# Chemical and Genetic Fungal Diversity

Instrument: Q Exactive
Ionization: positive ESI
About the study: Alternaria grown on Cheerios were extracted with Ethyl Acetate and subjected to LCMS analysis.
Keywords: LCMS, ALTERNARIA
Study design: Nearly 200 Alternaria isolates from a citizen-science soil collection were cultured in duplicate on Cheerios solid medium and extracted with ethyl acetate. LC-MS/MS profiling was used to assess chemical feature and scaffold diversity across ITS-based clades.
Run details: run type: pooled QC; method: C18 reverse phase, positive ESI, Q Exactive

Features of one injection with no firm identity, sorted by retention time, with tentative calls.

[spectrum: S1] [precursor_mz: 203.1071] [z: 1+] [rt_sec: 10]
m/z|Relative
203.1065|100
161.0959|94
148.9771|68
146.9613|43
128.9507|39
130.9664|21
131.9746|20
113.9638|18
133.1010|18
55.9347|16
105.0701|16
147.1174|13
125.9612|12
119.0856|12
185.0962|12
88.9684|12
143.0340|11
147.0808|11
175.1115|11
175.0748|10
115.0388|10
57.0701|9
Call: Best ion formula, uncertain: C13H15O2+.

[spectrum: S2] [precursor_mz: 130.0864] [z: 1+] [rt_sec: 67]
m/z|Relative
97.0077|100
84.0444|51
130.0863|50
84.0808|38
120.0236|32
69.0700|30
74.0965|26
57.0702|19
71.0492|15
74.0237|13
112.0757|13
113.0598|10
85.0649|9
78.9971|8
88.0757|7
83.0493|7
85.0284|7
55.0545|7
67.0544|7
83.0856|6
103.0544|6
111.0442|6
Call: Ion formula C6H12NO2+; adduct and structure open.
Possible structures for C6H11NO2 [M+H]+ (probability): Pipecolic acid, O=C(O)C1CCCCN1 (0.26); 2-iminohexanoic acid, CCCCC(=N)C(=O)O (0.04); 2-imino-3-methylpentanoic acid, CCC(C)C(=N)C(=O)O (0.03); not listed (0.67)
Peaks: 130.0863 = C6H12NO2+ (precursor); 113.0598 = C6H9O2+ (NH3 lost); 112.0757 = C6H10NO+ (H2O lost); 88.0757 = C4H10NO+ (C2H2O lost); 85.0649 = C5H9O+ (CH3NO lost); 85.0284 = C4H5O2+ (C2H7N lost); 84.0808 = C5H10N+ (CH2O2 lost); 84.0444 = C4H6NO+ (C2H6O lost); 83.0493 = C5H7O+ (CH5NO lost); 74.0965 = C4H12N+ (C2O2 lost); 74.0237 = C2H4NO2+ (C4H8 lost); 71.0492 = C4H7O+ (C2H5NO lost); 69.0700 = C5H9+ (CH3NO2 lost); 67.0544 = C5H7+ (CH5NO2 lost); 57.0702 = C4H9+ (C2H3NO2 lost); 55.0545 = C4H7+ (C2H5NO2 lost)

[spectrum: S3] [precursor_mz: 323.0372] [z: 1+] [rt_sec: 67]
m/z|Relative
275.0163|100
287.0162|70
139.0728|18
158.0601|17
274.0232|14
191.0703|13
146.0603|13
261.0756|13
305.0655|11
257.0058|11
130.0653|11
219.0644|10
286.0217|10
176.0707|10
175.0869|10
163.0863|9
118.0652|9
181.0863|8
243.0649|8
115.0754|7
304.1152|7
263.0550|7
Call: Precursor loses 2 H2O to 287.0162. Low-mass fragments fit 118.0652 C8H8N+, 115.0754 C6H11O2+. No formula scored well. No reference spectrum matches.

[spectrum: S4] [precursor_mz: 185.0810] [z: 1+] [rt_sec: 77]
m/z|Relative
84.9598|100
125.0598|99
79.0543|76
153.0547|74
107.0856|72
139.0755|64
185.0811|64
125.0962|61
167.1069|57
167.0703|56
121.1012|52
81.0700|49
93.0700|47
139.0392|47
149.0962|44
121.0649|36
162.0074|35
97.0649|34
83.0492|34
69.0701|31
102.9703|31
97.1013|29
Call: Ion C9H13O4+, likely [M+H]+ of C9H12O4; structure open.
Possible structures for C9H12O4 [M+H]+ (probability): Vanylglycol, COc1cc(C(O)CO)ccc1O (0.46); not listed (0.54)
Peaks: 185.0811 = C9H13O4+ (precursor); 167.0703 = C9H11O3+ (H2O lost); 153.0547 = C8H9O3+ (CH4O lost); 139.0755 = C8H11O2+ (CH2O2 lost); 139.0392 = C7H7O3+ (C2H6O lost); 125.0598 = C7H9O2+ (C2H4O2 lost); 121.0649 = C8H9O+ (CH2O2 + H2O lost); 107.0856 = C8H11+ (CH2O4 lost); 97.1013 = C7H13+ (C2O4 lost); 97.0649 = C6H9O+ (C3H4O3 lost); 93.0700 = C7H9+ (C2H4O4 lost); 83.0492 = C5H7O+; 81.0700 = C6H9+; 79.0543 = C6H7+; 69.0701 = C5H9+

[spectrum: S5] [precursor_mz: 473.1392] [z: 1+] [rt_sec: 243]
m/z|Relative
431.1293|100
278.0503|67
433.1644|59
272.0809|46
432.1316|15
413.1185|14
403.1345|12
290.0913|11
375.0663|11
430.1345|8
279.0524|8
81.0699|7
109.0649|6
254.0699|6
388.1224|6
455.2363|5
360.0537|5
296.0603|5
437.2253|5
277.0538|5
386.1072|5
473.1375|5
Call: Precursor loses C2H2O to 431.1293, C2H4O2 to 413.1185. Low-mass fragments fit 109.0649 C7H9O+, 81.0699 C6H9+. No formula scored well. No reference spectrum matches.

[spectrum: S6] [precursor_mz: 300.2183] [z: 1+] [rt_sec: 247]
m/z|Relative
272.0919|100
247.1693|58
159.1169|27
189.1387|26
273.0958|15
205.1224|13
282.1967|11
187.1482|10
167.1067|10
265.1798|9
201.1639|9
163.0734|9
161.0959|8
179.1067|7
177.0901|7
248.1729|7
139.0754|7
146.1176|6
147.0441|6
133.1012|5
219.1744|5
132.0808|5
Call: Best ion formula, uncertain: C16H30NO4+. Much of the strong signal is not assigned to this ion.

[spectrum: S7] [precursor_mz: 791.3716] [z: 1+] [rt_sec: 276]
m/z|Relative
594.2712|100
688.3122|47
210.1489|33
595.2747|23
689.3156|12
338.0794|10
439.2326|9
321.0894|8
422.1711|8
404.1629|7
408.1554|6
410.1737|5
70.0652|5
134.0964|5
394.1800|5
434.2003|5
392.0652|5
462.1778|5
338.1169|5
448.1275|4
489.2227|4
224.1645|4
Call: Low-mass fragments fit 134.0964 C9H12N+, 70.0652 C4H8N+. No formula scored well. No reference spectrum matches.

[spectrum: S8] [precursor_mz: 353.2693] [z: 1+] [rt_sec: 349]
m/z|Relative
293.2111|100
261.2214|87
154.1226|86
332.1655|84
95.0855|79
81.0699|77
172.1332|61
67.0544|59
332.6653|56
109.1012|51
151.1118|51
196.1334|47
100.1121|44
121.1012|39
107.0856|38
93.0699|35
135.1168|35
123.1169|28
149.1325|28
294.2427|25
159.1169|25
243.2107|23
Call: Best ion formula, uncertain: C21H37O4+.
Peaks: 293.2111 = C18H29O3+ (C3H8O lost); 261.2214 = C18H29O+ (C3H8O3 lost); 243.2107 = C18H27+; 159.1169 = C12H15+; 151.1118 = C10H15O+; 149.1325 = C11H17+; 135.1168 = C10H15+; 123.1169 = C9H15+; 121.1012 = C9H13+; 109.1012 = C8H13+; 107.0856 = C8H11+; 95.0855 = C7H11+; 93.0699 = C7H9+; 81.0699 = C6H9+; 67.0544 = C5H7+

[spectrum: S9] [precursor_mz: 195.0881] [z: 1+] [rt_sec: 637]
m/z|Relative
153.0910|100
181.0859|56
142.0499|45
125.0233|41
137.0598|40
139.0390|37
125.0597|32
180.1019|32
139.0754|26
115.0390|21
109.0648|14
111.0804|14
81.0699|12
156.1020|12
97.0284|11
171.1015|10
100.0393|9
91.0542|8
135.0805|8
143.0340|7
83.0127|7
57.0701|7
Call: Low-mass fragments fit 156.1020 C8H14NO2+, 142.0499 C6H8NO3+, 139.0390 C7H7O3+, 135.0805 C9H11O+, 125.0597 C7H9O2+, 125.0233 C6H5O3+, 100.0393 C4H6NO2+, 91.0542 C7H7+, 57.0701 C4H9+. No formula scored well. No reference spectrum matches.

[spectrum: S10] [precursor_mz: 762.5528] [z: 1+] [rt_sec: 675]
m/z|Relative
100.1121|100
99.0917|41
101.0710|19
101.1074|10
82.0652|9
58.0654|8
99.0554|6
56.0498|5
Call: Low-mass fragments fit 101.1074 C5H13N2+, 101.0710 C4H9N2O+, 100.1121 C6H14N+, 99.0917 C5H11N2+, 99.0554 C4H7N2O+, 82.0652 C5H8N+, 58.0654 C3H8N+, 56.0498 C3H6N+. No formula scored well. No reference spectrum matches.

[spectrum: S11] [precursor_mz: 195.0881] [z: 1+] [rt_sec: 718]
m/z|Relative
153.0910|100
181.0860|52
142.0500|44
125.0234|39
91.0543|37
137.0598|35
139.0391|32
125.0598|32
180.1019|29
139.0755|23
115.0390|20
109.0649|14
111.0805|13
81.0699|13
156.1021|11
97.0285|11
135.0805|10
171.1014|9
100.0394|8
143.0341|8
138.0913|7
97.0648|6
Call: Low-mass fragments fit 156.1021 C8H14NO2+, 142.0500 C6H8NO3+, 139.0755 C8H11O2+, 139.0391 C7H7O3+, 138.0913 C8H12NO+, 137.0598 C8H9O2+, 135.0805 C9H11O+, 125.0598 C7H9O2+, 125.0234 C6H5O3+, 100.0394 C4H6NO2+, 91.0543 C7H7+. Often a marker: 91.0543 (benzyl or tropylium); isomers are possible. No formula scored well. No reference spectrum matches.
